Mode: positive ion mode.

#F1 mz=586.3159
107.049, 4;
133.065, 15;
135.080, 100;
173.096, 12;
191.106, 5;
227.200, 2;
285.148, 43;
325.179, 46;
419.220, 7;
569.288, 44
Assigned ions: 569.288 C36H41O6+, 325.179 C21H25O3+, 285.148 C18H21O3+, 135.080 C9H11O+. [M+NH4]+ of C36H40O6; a weak lead is CC(C)(c1ccc(O)cc1)c1ccc(OCC(O)COc2ccc(C(C)(C)c3ccc(OCC4CO4)cc3)cc2)cc1 or something close to it. Elutes at 15.1 min.
Structure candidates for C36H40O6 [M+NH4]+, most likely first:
CC(C)(c1ccc(O)cc1)c1ccc(OCC(O)COc2ccc(C(C)(C)c3ccc(OCC4CO4)cc3)cc2)cc1, p=0.22
CC1(C)c2ccc(cc2)OCC(O)COc2ccc(cc2)C(C)(C)c2ccc(cc2)OCC(O)COc2ccc1cc2, p=0.22
something else, p=0.56

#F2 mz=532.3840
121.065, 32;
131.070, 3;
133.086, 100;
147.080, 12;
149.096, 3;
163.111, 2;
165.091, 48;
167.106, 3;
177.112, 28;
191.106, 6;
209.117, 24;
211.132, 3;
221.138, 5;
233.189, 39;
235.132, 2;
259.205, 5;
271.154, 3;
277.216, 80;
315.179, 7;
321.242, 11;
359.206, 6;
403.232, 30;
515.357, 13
Fragments: 403.232 C20H35O8+, 277.216 C18H29O2+, 233.189 C16H25O+, 209.117 C12H17O3+, 165.091 C10H13O2+, 121.065 C8H9O+. [M+NH4]+ of C28H50O8; a weak lead is CC(C)(C)CC(C)(C)c1ccc(OCCOCCOCCOCCOCCOCCOCCO)cc1 or something close to it. Elutes at 15.1 min.
Structure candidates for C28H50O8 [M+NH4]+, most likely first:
CC(C)(C)CC(C)(C)c1ccc(OCCOCCOCCOCCOCCOCCOCCO)cc1, p=0.43
something else, p=0.57

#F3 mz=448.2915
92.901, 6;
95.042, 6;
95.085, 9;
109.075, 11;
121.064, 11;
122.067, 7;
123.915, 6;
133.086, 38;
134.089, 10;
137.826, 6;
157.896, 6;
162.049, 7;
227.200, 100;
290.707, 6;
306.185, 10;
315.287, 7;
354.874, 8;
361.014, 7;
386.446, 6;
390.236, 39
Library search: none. No formula scored well. Small ions: 109.075 C6H9N2+, 95.085 C7H11+. Elutes at 15.1 min.

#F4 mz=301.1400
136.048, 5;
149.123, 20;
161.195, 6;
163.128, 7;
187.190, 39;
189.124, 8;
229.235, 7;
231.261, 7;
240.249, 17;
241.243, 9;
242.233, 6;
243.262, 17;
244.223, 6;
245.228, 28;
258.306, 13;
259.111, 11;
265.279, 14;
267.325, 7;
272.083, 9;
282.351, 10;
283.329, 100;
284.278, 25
Composition C16H22NaO4+; not identified further. This scan alone may not settle the call. Elutes at 15.2 min.

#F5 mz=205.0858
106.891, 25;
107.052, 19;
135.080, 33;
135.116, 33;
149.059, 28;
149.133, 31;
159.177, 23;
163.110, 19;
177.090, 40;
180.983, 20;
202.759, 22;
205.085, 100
Fragment formulas: 177.090 C11H13O2+, 135.080 C9H11O+. Best ion formula, uncertain: C12H13O3+. Elutes at 15.2 min.

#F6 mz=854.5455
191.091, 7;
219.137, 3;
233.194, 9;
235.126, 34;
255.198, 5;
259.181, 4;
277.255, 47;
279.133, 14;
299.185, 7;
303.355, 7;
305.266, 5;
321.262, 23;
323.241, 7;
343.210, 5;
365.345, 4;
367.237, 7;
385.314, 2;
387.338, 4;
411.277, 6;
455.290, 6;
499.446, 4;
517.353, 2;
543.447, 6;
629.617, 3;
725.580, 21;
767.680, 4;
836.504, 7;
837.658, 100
Composition C42H80NO16+; not identified further. This scan alone may not settle the call. Much of the strong signal is not assigned to this ion. Elutes at 15.3 min.

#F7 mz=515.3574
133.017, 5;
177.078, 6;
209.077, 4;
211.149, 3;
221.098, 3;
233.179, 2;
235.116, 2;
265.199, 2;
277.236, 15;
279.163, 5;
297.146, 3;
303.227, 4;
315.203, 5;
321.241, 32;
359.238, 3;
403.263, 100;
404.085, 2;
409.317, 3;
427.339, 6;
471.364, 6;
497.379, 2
Composition C28H51O8+; not identified further. This scan alone may not settle the call. Much of the strong signal is not assigned to this ion. Elutes at 15.3 min.

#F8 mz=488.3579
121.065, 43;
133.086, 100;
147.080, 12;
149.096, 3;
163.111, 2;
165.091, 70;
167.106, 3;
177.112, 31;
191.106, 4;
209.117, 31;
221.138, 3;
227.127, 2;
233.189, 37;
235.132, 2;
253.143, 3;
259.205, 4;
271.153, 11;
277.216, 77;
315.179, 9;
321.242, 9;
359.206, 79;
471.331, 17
Main product ions: 471.331 C26H47O7+, 359.206 C18H31O7+, 233.189 C16H25O+, 209.117 C12H17O3+, 165.091 C10H13O2+, 121.065 C8H9O+. [M+NH4]+ of C26H46O7; a weak lead is CC(C)(C)CC(C)(C)c1ccc(OCCOCCOCCOCCOCCOCCO)cc1 or something close to it. Elutes at 15.3 min.
Structure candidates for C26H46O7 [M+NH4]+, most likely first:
CC(C)(C)CC(C)(C)c1ccc(OCCOCCOCCOCCOCCOCCO)cc1, p=0.42
something else, p=0.58

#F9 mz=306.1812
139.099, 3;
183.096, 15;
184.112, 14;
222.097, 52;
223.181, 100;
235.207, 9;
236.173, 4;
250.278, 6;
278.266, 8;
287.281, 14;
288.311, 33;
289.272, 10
Best ion formula, uncertain: C16H24N3O3+. This scan alone may not settle the call. Elutes at 15.4 min.

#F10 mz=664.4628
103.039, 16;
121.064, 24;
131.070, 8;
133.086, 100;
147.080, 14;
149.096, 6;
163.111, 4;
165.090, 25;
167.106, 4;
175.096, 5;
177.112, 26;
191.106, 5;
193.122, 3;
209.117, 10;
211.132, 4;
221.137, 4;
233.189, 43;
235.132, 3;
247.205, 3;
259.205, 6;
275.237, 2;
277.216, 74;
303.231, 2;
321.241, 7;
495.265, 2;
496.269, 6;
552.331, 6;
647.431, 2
Fragments: 277.216 C18H29O2+, 233.189 C16H25O+, 177.112 C8H17O4+, 165.090 C10H13O2+, 133.086 C6H13O3+, 121.064 C8H9O+. [M+NH4]+ of C34H62O11; a weak lead is Oxtoxynol-10, CC(C)(C)CC(C)(C)c1ccc(OCCOCCOCCOCCOCCOCCOCCOCCOCCOCCO)cc1 or something close to it. Elutes at 15.4 min.
Structure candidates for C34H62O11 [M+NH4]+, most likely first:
Oxtoxynol-10, CC(C)(C)CC(C)(C)c1ccc(OCCOCCOCCOCCOCCOCCOCCOCCOCCOCCO)cc1, p=0.29
CCCCCCCCc1ccc(OCCOCCOCCOCCOCCOCCOCCOCCOCCOCCO)cc1, p=0.09
CCCCCC(C)(C)c1ccc(OCCOCCOCCOCCOCCOCCOCCOCCOCCOCCO)cc1, p=0.03
something else, p=0.59

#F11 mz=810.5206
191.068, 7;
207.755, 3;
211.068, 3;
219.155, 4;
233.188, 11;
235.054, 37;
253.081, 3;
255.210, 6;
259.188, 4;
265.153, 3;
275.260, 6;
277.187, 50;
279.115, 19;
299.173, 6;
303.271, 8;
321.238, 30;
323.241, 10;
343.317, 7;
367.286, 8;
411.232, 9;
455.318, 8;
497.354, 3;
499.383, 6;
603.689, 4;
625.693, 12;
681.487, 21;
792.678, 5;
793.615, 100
Composition C40H76NO15+; not identified further. This scan alone may not settle the call. Elutes at 15.5 min.

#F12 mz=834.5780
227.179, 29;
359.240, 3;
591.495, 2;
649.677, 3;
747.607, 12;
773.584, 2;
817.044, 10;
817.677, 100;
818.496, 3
Best ion formula, uncertain: C40H84NO16+. This scan alone may not settle the call. Much of the strong signal is not assigned to this ion. Elutes at 15.5 min.

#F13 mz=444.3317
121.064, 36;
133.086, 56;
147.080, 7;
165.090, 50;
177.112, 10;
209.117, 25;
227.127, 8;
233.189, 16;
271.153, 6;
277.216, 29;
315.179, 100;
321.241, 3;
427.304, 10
Fragment formulas: 315.179 C16H27O6+, 209.117 C12H17O3+, 165.090 C10H13O2+, 121.064 C8H9O+. [M+NH4]+ of C24H42O6; best candidate, uncertain: CC(C)(C)CC(C)(C)c1ccc(OCCOCCOCCOCCOCCO)cc1. Elutes at 15.6 min.
Structure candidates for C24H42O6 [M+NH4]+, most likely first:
CC(C)(C)CC(C)(C)c1ccc(OCCOCCOCCOCCOCCO)cc1, p=0.58
CCCCCC(C)(C)c1ccc(OCCOCCOCCOCCOCCO)cc1, p=0.04
something else, p=0.38

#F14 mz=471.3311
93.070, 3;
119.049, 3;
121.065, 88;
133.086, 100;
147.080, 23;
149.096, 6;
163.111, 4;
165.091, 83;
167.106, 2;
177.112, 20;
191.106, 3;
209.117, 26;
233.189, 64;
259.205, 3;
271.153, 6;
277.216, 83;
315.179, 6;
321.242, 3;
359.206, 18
[M+H]+ of C26H46O7; a weak lead is CC(C)(C)CC(C)(C)c1ccc(OCCOCCOCCOCCOCCOCCO)cc1 or something close to it. Elutes at 15.6 min.
Structure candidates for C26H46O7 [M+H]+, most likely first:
CC(C)(C)CC(C)(C)c1ccc(OCCOCCOCCOCCOCCOCCO)cc1, p=0.39
something else, p=0.61

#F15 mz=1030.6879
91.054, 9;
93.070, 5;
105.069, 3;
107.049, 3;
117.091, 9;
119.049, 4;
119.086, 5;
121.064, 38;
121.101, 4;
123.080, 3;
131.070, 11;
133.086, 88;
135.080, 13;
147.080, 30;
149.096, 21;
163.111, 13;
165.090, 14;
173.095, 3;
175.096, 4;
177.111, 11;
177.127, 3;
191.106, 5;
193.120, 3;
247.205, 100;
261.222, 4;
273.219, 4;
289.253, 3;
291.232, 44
Peaks explained: 247.205 C17H27O+, 133.086 C6H13O3+. Best ion formula, uncertain: C51H100NO19+. Elutes at 15.7 min.
Structure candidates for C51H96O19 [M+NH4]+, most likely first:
CCCCCCCCCc1ccc(OCCOCCOCCOCCOCCOCCOCCOCCOCCOCCOCCOCCOCCOCCOCCOCCOCCOCCO)cc1, p=0.39
something else, p=0.61

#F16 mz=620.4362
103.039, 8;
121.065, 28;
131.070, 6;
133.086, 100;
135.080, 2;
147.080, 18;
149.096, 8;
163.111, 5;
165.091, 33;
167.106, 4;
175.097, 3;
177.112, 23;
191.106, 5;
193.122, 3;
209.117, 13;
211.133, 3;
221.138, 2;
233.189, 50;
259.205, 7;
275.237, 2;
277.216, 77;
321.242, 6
Fragments: 277.216 C18H29O2+, 133.086 C6H13O3+. [M+NH4]+ of C32H58O10; a weak lead is CCCCCCCCc1ccc(OCCOCCOCCOCCOCCOCCOCCOCCOCCO)cc1 or something close to it. Elutes at 15.7 min.
Structure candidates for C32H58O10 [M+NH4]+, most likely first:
Igepal CA, CC(C)(C)CC(C)(C)c1ccc(OCCOCCOCCOCCOCCOCCOCCOCCOCCO)cc1, p=0.30
CCCCCCCCc1ccc(OCCOCCOCCOCCOCCOCCOCCOCCOCCO)cc1, p=0.14
something else, p=0.56

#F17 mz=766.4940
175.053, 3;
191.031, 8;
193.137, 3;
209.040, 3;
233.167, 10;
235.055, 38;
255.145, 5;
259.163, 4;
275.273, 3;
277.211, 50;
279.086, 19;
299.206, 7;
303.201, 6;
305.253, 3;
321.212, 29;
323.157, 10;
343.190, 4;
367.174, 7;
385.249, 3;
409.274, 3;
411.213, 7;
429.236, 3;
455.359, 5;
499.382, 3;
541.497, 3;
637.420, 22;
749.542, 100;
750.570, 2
Composition C38H72NO14+; not identified further. This scan alone may not settle the call. Much of the strong signal is not assigned to this ion. Elutes at 15.8 min.

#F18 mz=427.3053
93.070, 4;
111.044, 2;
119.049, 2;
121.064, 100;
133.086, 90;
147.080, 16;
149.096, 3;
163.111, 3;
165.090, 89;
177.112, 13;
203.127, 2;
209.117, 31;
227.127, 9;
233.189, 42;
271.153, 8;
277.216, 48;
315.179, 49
Peaks explained: 315.179 C16H27O6+, 277.216 C18H29O2+, 165.090 C10H13O2+, 121.064 C8H9O+. [M+H]+ of C24H42O6; a weak lead is CC(C)(C)CC(C)(C)c1ccc(OCCOCCOCCOCCOCCO)cc1 or something close to it. Elutes at 15.8 min.
Structure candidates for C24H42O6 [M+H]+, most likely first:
CC(C)(C)CC(C)(C)c1ccc(OCCOCCOCCOCCOCCO)cc1, p=0.40
CCCCCC(C)(C)c1ccc(OCCOCCOCCOCCOCCO)cc1, p=0.04
something else, p=0.56

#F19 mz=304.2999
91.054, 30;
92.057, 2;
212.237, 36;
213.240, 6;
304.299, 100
Peaks explained: 212.237 C14H30N+, 91.054 C7H7+. [M]+ of C21H38N; a weak lead is Benzododecinium, CCCCCCCCCCCC[N+](C)(C)Cc1ccccc1 or something close to it. Class: Benzene and substituted derivatives. Elutes at 15.8 min.
Structure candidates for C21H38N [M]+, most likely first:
Benzododecinium, CCCCCCCCCCCC[N+](C)(C)Cc1ccccc1, p=0.64
something else, p=0.36

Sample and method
Organism: Homo sapiens
Acquired on: LTQ Orbitrap Velos
This injection: treatment: icMERS-CoV infection; material: primary lung fibroblasts; method: lipidomics LC-MS/MS, HSST3 column, positive mode; time: 12 h
Study: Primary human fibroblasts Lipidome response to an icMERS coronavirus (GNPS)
